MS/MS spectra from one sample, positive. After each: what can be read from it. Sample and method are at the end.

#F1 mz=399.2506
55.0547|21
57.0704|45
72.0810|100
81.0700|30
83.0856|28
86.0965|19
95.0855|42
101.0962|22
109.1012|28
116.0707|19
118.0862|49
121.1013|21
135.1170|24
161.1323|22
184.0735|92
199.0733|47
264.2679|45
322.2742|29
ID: Low-mass fragments fit 135.1170 C10H15+, 121.1013 C9H13+, 118.0862 C5H12NO2+, 116.0707 C5H10NO2+, 109.1012 C8H13+, 95.0855 C7H11+, 86.0965 C5H12N+, 83.0856 C6H11+, 81.0700 C6H9+, 72.0810 C4H10N+, 57.0704 C4H9+, 55.0547 C4H7+. It comes off at 5.4 min.

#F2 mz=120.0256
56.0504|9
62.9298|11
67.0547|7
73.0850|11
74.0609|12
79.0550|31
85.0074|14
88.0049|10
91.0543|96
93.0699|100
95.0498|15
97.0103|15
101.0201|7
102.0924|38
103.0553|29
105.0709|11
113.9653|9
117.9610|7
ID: Unknown. It comes off at 5.4 min.

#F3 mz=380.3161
57.0703|9 "C4H9+"
67.0546|7 "C5H7+"
69.0701|10 "C5H9+"
71.0859|16 "C5H11+"
81.0699|15 "C6H9+"
83.0855|8 "C6H11+"
87.0440|15 "C4H7O2+"
88.1121|54 "C5H14N+"
93.0699|7 "C7H9+"
95.0855|17 "C7H11+"
109.1012|8 "C8H13+"
121.1014|7 "C9H13+"
123.0442|100 "C7H7O2+"
124.0491|17
169.0261|12
361.2744|26
362.2824|17
362.3223|8
ID: Likely formula C23H41NO3 ([M+H]+, ion C23H42NO3+). A better scan would help confirm this. It comes off at 5.4 min.

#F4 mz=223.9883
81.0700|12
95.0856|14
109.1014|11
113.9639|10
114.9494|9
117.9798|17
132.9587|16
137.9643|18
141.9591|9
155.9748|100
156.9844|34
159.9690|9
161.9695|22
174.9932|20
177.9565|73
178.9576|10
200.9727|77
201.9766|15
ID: Likely inorganic or metal-containing ion. It comes off at 5.4 min.

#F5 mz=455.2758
57.0340|5 "C3H5O+"
57.0704|10 "C4H9+"
69.0702|7 "C5H9+"
71.0858|10 "C5H11+"
81.0700|5 "C6H9+"
83.0856|7 "C6H11+"
85.1012|8 "C6H13+"
89.0597|27 "C4H9O2+"
95.0855|10 "C7H11+"
97.1012|8 "C7H13+"
98.9842|40 "H4O4P+"
109.1013|6 "C8H13+"
133.0861|12 "C6H13O3+"
149.0962|5 "C10H13O+"
155.0105|100 "C3H8O5P+"
173.0211|15 "C3H10O6P+"
175.1482|5 "C13H19+"
229.0471|14 "C6H14O7P+"
ID: A weak lead: LPG O-15:1, C21H43O8P, [M+H]+. It comes off at 5.4 min.

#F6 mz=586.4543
57.0704|24 "C4H9+"
71.0858|20 "C5H11+"
73.0650|7 "C4H9O+"
83.0863|4
85.1013|22 "C6H13+"
87.0441|7 "C4H7O2+"
89.0598|100 "C4H9O2+"
90.0640|5
95.0856|4 "C7H11+"
97.1012|6 "C7H13+"
99.1177|4
107.0704|4 "C4H11O3+"
117.0925|6
133.0862|51 "C6H13O3+"
177.1122|15 "C8H17O4+"
243.2321|5 "C15H31O2+"
287.2628|4
447.3559|3
ID: Tentatively CCCCCCCCCCCOCCOCCOCCOCCOCCOCCOCCOCCOCCO or a related isomer (C29H60O10, [M+NH4]+). Likely class: Organooxygen compounds. It comes off at 5.4 min.
Possible structures for C29H60O10 [M+NH4]+ (probability): CCCCCCCCCCCOCCOCCOCCOCCOCCOCCOCCOCCOCCO (0.61); other (0.39)

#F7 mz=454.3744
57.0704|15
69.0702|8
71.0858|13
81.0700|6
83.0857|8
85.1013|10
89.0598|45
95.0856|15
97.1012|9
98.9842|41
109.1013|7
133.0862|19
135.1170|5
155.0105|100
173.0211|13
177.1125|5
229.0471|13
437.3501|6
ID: Ion formula probably C23H52NO7+. A better scan would help confirm this. Some main peaks are unassigned, so the spectrum may be mixed. It comes off at 5.4 min.

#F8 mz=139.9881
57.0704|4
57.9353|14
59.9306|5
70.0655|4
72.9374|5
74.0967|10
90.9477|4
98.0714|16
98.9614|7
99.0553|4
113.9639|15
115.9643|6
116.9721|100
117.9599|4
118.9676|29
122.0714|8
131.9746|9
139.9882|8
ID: Likely inorganic or metal-containing ion. It comes off at 5.5 min.

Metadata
Organism: Mus musculus
Instrument: Q-Exactive
Preparation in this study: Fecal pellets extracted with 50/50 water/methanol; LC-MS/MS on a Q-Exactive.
Run details: genotype: LDLR knockout; setting: In chamber; extract: 50/50 water/methanol; treatment: intermittent hypoxia (IHH); dose: 8 weeks; medium: high-fat diet; material: feces; time: collection 1; cage: 2; latitude and longitude as deposited: 32.84 N, 117.26 W
Project: Mouse Fecal Metabolites
MassIVE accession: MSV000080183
